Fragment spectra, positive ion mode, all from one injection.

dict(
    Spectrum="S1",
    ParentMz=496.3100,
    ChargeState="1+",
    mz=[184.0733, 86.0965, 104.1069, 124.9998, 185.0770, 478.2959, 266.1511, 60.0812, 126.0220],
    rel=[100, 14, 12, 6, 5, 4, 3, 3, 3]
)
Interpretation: By mass alone: 104.1069 C5H14NO+, 86.0965 C5H12N+. tR 188 s.

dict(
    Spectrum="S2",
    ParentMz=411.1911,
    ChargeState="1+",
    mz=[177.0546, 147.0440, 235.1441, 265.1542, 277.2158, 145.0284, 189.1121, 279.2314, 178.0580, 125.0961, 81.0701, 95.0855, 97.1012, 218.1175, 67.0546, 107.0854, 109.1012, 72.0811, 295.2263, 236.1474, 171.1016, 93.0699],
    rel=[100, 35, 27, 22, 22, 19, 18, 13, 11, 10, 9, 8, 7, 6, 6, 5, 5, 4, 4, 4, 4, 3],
    label=["C10H9O3+ feruloyl acylium", "C9H7O2+ coumaroyl acylium", "C13H19N2O2+ (piece *NCCCCNC(=O)C=Cc1ccc(O)cc1)", "C14H21N2O3+", "", "C9H5O2+", "C9H17O4+", "", "", "C8H13O+", "C6H9+", "C7H11+", "C7H13+", "C13H16NO2+ (piece *CCCCNC(=O)C=Cc1ccc(O)cc1)", "C5H7+", "C8H11+", "C8H13+", "C4H10N+", "", "", "", ""]
)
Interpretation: [M+H]+ of C23H26N2O5, probably COc1cc(C=CC(=O)NCCCCNC(=O)C=Cc2ccc(O)cc2)ccc1O. Confidence 0.70. tR 189 s.
Candidates for C23H26N2O5 [M+H]+, with the chance of each: COc1cc(C=CC(=O)NCCCCNC(=O)C=Cc2ccc(O)cc2)ccc1O: 70%; Coumaroyl feruloylputrescine, COc1cc(C=CC(=O)N(CCCCN)C(=O)C=Cc2ccc(O)cc2)ccc1O: 4%; something else: 26%

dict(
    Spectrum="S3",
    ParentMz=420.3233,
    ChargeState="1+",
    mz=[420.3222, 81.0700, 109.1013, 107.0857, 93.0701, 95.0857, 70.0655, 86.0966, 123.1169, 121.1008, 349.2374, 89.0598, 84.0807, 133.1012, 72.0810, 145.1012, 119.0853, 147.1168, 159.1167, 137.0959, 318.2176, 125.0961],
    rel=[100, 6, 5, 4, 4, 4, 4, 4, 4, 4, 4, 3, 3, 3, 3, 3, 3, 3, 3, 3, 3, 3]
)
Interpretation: By mass alone: 159.1167 C12H15+, 147.1168 C11H15+, 145.1012 C11H13+, 133.1012 C10H13+, 123.1169 C9H15+, 119.0853 C9H11+, 109.1013 C8H13+, 107.0857 C8H11+, 95.0857 C7H11+, 93.0701 C7H9+, 89.0598 C4H9O2+, 86.0966 C5H12N+, 84.0807 C5H10N+, 81.0700 C6H9+, 72.0810 C4H10N+, 70.0655 C4H8N+. Commonly read as 89.0598 (polyethylene glycol unit), 86.0966 (leucine or isoleucine immonium), 84.0807 (lysine or pipecolate immonium), though other structures fit. tR 189 s.

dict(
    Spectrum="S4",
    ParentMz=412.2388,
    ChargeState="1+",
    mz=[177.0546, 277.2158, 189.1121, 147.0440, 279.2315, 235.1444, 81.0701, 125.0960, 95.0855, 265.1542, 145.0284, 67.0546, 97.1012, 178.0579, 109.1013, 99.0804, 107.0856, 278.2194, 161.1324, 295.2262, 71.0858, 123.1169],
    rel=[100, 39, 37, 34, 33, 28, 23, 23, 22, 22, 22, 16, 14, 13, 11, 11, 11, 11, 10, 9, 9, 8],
    label=["C10H9O3+", "", "C9H17O4+", "C9H7O2+", "", "", "C6H9+", "C8H13O+", "C7H11+", "", "C9H5O2+", "C5H7+", "C7H13+", "", "C8H13+", "C6H11O+", "C8H11+", "", "C12H17+", "", "C5H11+", "C9H15+"]
)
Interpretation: Tentative composition C18H38NO7S+. This scan alone may not settle the call. Confidence 0.54. tR 189 s.

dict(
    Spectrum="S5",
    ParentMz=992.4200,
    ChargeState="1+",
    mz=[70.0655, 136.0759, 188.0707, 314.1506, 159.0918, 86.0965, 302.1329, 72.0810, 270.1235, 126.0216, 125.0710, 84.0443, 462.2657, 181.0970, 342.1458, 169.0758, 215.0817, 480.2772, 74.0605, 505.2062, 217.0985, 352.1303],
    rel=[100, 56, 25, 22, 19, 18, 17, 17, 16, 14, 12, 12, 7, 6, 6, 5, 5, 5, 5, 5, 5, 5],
    label=["C4H8N+", "C8H10NO+", "C11H10NO2+", "C17H20N3O3+", "C10H11N2+", "C5H12N+", "", "C4H10N+", "C15H16N3O2+", "", "C6H9N2O+", "C4H6NO+", "", "C9H13N2O2+", "", "C11H9N2+", "C12H11N2O2+", "", "C3H8NO+", "", "C12H13N2O2+", ""]
)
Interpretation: Likely Legumenin, CC(C)C1NC(=O)C2NC(=O)C(Cc3ccc(O)cc3)NC(=O)C3CCCN3C(=O)C3CC(Oc4ccc(cc4)CC(NC1=O)C(=O)NC(C(C)O)C(=O)NC(C(=O)O)Cc1cn2c2ccccc12)C(=O)N3 or a close isomer (C50H57N9O13, [M+H]+). Confidence 0.89. tR 190 s.
Candidates for C50H57N9O13 [M+H]+, with the chance of each: Legumenin, CC(C)C1NC(=O)C2NC(=O)C(Cc3ccc(O)cc3)NC(=O)C3CCCN3C(=O)C3CC(Oc4ccc(cc4)CC(NC1=O)C(=O)NC(C(C)O)C(=O)NC(C(=O)O)Cc1cn2c2ccccc12)C(=O)N3: 38%; something else: 62%

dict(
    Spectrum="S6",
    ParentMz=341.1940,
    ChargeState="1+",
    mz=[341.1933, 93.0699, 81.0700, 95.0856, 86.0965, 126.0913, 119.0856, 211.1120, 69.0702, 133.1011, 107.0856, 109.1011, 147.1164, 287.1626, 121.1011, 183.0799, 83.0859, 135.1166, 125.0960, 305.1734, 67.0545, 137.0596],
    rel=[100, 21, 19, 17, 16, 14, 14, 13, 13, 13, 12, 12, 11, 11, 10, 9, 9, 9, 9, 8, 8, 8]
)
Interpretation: Mass differences fit 2 H2O to 305.1734, 3 H2O to 287.1626. By mass alone: 147.1164 C11H15+, 135.1166 C10H15+, 133.1011 C10H13+, 119.0856 C9H11+, 109.1011 C8H13+, 107.0856 C8H11+, 95.0856 C7H11+, 93.0699 C7H9+, 86.0965 C5H12N+, 83.0859 C6H11+, 81.0700 C6H9+, 69.0702 C5H9+, 67.0545 C5H7+. Commonly read as 86.0965 (leucine or isoleucine immonium), though other structures fit. tR 190 s.

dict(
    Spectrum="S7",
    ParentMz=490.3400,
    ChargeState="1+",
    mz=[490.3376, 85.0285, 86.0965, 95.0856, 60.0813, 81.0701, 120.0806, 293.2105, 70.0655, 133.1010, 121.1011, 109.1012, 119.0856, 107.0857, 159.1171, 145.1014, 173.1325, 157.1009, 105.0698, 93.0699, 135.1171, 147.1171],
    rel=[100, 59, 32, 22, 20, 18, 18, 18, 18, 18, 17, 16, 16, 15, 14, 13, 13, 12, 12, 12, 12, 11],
    label=["precursor", "C4H5O2+", "C5H12N+", "C7H11+", "C3H10N+", "C6H9+", "C8H10N+", "", "C4H8N+", "C10H13+", "", "C8H13+", "C9H11+", "C8H11+", "C12H15+", "C11H13+", "C13H17+", "C12H13+", "C8H9+", "C7H9+", "C10H15+", "C11H15+"]
)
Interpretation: Tentatively the lipid CAR 18:1;O4 (C25H47NO8, [M+H]+). Confidence 0.79. tR 191 s.

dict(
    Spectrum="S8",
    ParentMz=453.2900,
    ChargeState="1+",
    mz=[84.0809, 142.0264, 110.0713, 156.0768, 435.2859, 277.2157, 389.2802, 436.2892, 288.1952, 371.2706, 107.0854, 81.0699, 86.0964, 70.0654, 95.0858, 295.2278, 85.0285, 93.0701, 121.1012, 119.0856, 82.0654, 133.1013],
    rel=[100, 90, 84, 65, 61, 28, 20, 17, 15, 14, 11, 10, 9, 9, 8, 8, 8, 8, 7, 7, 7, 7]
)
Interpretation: By mass alone: 133.1013 C10H13+, 119.0856 C9H11+, 107.0854 C8H11+, 95.0858 C7H11+, 93.0701 C7H9+, 86.0964 C5H12N+, 85.0285 C4H5O2+, 84.0809 C5H10N+, 82.0654 C5H8N+, 81.0699 C6H9+, 70.0654 C4H8N+. Commonly read as 84.0809 (lysine or pipecolate immonium), though other structures fit. tR 191 s.

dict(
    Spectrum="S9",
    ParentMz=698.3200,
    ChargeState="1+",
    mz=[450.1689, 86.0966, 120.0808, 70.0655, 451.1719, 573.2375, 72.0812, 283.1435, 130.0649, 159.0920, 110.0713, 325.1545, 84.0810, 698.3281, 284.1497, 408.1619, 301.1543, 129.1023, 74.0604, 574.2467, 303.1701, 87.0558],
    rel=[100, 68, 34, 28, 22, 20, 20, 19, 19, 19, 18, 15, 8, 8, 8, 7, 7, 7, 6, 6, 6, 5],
    label=["", "C5H12N+", "C8H10N+", "C4H8N+", "", "", "C4H10N+", "", "C9H8N+", "C10H11N2+", "C5H8N3+", "", "C5H10N+", "precursor", "", "C24H26NO3S+", "", "C6H13N2O+", "C3H8NO+", "", "C17H23N2O3+", "C3H7N2O+"]
)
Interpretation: Likely formula C35H47N5O8S ([M+H]+, ion C35H48N5O8S+). This scan alone may not settle the call. Confidence 0.79. tR 192 s.

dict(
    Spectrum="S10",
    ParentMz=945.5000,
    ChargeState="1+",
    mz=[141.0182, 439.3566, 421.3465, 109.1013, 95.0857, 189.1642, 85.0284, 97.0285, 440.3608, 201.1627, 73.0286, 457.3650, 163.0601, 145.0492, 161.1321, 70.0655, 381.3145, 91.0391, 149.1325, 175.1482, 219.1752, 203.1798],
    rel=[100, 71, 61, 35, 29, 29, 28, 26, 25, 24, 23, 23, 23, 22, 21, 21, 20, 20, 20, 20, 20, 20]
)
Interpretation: By mass alone: 161.1321 C12H17+, 149.1325 C11H17+, 109.1013 C8H13+, 95.0857 C7H11+, 91.0391 C3H7O3+, 85.0284 C4H5O2+, 73.0286 C3H5O2+, 70.0655 C4H8N+. Commonly read as 70.0655 (proline immonium), though other structures fit. tR 192 s.

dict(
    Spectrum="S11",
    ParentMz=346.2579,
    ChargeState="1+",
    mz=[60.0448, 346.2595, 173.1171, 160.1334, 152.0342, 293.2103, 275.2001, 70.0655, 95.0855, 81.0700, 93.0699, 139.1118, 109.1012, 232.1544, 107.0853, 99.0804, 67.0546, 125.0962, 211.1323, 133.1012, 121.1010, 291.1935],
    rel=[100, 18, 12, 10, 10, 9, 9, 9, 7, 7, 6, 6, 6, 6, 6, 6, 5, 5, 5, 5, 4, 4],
    label=["", "precursor", "C9H17O3+", "C8H18NO2+", "", "C18H29O3+", "C18H27O2+", "", "C7H11+", "C6H9+", "C7H9+", "C9H15O+", "C8H13+", "C11H22NO4+", "C8H11+", "C6H11O+", "C5H7+", "C8H13O+", "", "C10H13+", "", ""]
)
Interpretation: Tentative composition C18H36NO5+. This scan alone may not settle the call. Confidence 0.88. tR 193 s.

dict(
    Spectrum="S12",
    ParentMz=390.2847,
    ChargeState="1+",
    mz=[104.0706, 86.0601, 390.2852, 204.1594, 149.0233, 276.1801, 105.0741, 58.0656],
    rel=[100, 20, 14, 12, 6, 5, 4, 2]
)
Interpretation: Formula candidates: C20H40NO6+ 0.78. Assuming C20H40NO6+: assigned ions: 276.1801 C13H26NO5+, 204.1594 C10H22NO3+, 149.0233 C8H5O3+, 104.0706 C4H10NO2+, 86.0601 C4H8NO+. tR 194 s.

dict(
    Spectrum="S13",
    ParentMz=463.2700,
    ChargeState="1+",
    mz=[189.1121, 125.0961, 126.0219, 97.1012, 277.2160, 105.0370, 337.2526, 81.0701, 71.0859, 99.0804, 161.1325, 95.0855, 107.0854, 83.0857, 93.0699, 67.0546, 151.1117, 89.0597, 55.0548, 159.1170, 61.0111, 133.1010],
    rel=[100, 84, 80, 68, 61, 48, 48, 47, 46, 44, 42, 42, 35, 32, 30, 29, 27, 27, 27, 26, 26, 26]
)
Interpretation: By mass alone: 161.1325 C12H17+, 159.1170 C12H15+, 133.1010 C10H13+, 107.0854 C8H11+, 97.1012 C7H13+, 95.0855 C7H11+, 93.0699 C7H9+, 89.0597 C4H9O2+, 83.0857 C6H11+, 81.0701 C6H9+, 71.0859 C5H11+, 67.0546 C5H7+, 55.0548 C4H7+. Commonly read as 89.0597 (polyethylene glycol unit), though other structures fit. tR 195 s.

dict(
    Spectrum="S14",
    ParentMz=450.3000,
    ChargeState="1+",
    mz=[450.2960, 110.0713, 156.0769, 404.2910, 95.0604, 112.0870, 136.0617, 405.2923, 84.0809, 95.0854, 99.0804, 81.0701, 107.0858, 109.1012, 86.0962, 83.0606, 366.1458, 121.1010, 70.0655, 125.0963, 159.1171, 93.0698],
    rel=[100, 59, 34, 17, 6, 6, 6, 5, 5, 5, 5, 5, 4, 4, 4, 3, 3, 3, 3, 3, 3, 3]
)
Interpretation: By mass alone: 109.1012 C8H13+, 107.0858 C8H11+, 95.0854 C7H11+, 95.0604 C5H7N2+, 86.0962 C5H12N+, 84.0809 C5H10N+, 83.0606 C4H7N2+, 81.0701 C6H9+, 70.0655 C4H8N+. tR 197 s.

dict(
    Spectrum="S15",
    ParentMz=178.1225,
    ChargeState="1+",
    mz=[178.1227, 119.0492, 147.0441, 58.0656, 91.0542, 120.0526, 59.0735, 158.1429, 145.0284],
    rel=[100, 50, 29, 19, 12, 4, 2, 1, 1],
    label=["precursor", "C8H7O+", "", "C3H8N+", "C7H7+", "", "", "", ""]
)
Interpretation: Likely formula C11H16NO ([M]+, ion C11H16NO+). Confidence 0.72. tR 197 s.
Candidates for C11H16NO [M]+, with the chance of each: (2-formylphenyl)methyl-trimethylazanium, C[N+](C)(C)Cc1ccccc1C=O: 31%; trimethyl(phenacyl)azanium, C[N+](C)(C)CC(=O)c1ccccc1: 18%; (3-formylphenyl)methyl-trimethylazanium, C[N+](C)(C)Cc1cccc(C=O)c1: 11%; something else: 40%

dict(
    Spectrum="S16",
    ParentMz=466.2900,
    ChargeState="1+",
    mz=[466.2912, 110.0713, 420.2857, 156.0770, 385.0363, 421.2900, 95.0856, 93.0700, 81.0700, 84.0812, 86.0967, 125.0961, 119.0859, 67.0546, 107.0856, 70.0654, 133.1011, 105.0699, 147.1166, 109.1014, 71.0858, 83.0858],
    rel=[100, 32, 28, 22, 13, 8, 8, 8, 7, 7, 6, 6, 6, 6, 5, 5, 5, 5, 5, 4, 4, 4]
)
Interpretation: Mass differences fit CH2O2 to 420.2857. Formula candidates: C24H40N3O6+ 0.61. If right, neutral C24H39N3O6, [M+H]+. Assuming C24H40N3O6+: peaks explained: 420.2857 C23H38N3O4+, 156.0770 C6H10N3O2+, 147.1166 C11H15+, 133.1011 C10H13+, 125.0961 C8H13O+, 119.0859 C9H11+, 110.0713 C5H8N3+, 109.1014 C8H13+, 107.0856 C8H11+, 105.0699 C8H9+, 95.0856 C7H11+, 93.0700 C7H9+, 86.0967 C5H12N+, 84.0812 C5H10N+, 83.0858 C6H11+, 81.0700 C6H9+, 71.0858 C5H11+, 70.0654 C4H8N+, 67.0546 C5H7+. tR 197 s.

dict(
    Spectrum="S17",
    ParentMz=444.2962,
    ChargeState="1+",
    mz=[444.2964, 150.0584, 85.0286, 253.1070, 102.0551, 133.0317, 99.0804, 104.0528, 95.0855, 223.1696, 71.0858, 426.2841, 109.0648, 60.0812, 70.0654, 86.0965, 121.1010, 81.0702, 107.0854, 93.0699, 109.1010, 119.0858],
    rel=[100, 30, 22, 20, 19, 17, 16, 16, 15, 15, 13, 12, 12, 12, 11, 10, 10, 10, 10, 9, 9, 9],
    label=["precursor", "", "C4H5O2+", "", "C4H8NO2+", "", "C6H11O+", "", "C7H11+", "C14H23O2+", "C5H11+", "C23H40NO6+", "C7H9O+", "C3H10N+", "C4H8N+", "C5H12N+", "", "C6H9+", "C8H11+", "C7H9+", "C8H13+", "C9H11+"]
)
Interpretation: Likely formula C23H41NO7 ([M+H]+, ion C23H42NO7+). This scan alone may not settle the call. Confidence 0.72. tR 198 s.

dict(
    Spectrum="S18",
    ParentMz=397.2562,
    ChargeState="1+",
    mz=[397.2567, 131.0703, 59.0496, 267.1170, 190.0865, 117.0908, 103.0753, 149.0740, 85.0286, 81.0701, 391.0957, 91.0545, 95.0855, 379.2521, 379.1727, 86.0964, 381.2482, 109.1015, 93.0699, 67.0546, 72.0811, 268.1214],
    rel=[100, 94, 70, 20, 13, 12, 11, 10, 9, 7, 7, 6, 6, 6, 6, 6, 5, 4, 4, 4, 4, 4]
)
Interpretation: By mass alone: 95.0855 C7H11+, 91.0545 C7H7+, 86.0964 C5H12N+, 85.0286 C4H5O2+, 81.0701 C6H9+, 59.0496 C3H7O+. tR 198 s.

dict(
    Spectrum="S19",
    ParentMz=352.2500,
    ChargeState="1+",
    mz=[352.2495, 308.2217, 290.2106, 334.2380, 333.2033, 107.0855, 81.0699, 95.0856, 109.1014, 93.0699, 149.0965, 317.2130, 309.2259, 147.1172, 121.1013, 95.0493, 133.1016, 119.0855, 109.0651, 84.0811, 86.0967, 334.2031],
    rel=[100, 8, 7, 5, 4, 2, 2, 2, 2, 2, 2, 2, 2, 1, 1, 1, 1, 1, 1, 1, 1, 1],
    label=["precursor", "C18H30NO3+", "C18H28NO2+", "C20H32NO3+", "", "C8H11+", "C6H9+", "C7H11+", "C8H13+", "C7H9+", "C10H13O+", "C20H29O3+", "", "C11H15+", "", "C6H7O+", "C10H13+", "C9H11+", "C7H9O+", "C5H10N+", "C5H12N+", ""]
)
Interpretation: Tentative composition C20H34NO4+. Confidence 0.59. tR 199 s.

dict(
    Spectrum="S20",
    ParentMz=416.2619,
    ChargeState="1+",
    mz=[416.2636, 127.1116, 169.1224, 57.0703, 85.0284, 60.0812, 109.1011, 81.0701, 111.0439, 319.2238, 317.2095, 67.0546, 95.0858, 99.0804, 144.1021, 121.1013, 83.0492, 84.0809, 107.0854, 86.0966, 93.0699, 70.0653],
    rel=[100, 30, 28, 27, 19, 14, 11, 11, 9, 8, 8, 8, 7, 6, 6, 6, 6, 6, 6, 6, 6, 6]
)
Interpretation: Formula candidates: C21H38NO7+ 0.75; C19H39NNaO7+ 0.16. If right, neutral C21H37NO7, [M+H]+. Assuming C21H38NO7+: fragments: 317.2095 C20H29O3+, 169.1224 C10H17O2+, 144.1021 C7H14NO2+, 127.1116 C8H15O+, 111.0439 C6H7O2+, 109.1011 C8H13+, 107.0854 C8H11+, 99.0804 C6H11O+, 95.0858 C7H11+, 93.0699 C7H9+, 86.0966 C5H12N+, 85.0284 C4H5O2+, 84.0809 C5H10N+, 83.0492 C5H7O+, 81.0701 C6H9+, 70.0653 C4H8N+, 67.0546 C5H7+, 60.0812 C3H10N+, 57.0703 C4H9+. tR 199 s.

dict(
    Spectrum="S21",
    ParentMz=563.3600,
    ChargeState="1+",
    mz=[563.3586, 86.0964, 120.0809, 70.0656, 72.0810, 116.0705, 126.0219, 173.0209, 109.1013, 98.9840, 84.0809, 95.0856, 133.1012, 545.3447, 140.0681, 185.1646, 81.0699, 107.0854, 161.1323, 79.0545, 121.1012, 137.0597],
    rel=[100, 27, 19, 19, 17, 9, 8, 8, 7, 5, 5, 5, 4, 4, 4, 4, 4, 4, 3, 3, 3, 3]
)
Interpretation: By mass alone: 161.1323 C12H17+, 133.1012 C10H13+, 120.0809 C8H10N+, 116.0705 C5H10NO2+, 109.1013 C8H13+, 107.0854 C8H11+, 95.0856 C7H11+, 86.0964 C5H12N+, 84.0809 C5H10N+, 81.0699 C6H9+, 79.0545 C6H7+, 72.0810 C4H10N+, 70.0656 C4H8N+. Commonly read as 120.0809 (phenylalanine immonium), 86.0964 (leucine or isoleucine immonium), 84.0809 (lysine or pipecolate immonium), though other structures fit. Formula candidates: C33H47N4O4+ 0.11. tR 200 s.

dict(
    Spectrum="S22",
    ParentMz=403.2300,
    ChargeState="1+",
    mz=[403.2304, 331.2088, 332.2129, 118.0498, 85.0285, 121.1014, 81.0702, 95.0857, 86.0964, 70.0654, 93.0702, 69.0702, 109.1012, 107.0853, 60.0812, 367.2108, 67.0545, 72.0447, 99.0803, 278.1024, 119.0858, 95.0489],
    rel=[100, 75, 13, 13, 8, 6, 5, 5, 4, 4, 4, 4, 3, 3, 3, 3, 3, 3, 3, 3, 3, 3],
    label=["precursor", "C15H32NaO6+", "", "", "C4H5O2+", "", "C6H9+", "C7H11+", "", "", "C7H9+", "C5H9+", "C8H13+", "C8H11+", "", "", "C5H7+", "", "", "", "", ""]
)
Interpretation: Likely formula C18H36O8 ([M+Na]+, ion C18H36NaO8+). This scan alone may not settle the call. Confidence 0.89. tR 200 s.
Candidates for C18H36O8 [M+Na]+, with the chance of each: CCC(C)COCCOCCOCCOCCOCCOCCC(=O)O: 27%; CCCCCOCCOCCOCCOCCOCCOCCC(=O)O: 24%; something else: 49%

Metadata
Species: Mus musculus
Acquired on: Q Exactive
Preparation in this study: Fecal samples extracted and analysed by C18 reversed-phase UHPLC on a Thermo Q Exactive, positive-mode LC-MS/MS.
This injection: method: C18 RP UHPLC, Q Exactive, positive mode; strain: C57BL/6N; time: day 4 of sleep disruption; treatment: control (no sleep disruption); medium: regular chow diet; latitude and longitude as deposited: 42.06 N, 87.67 W; material: feces
Study: ONR MouseStudy
Repository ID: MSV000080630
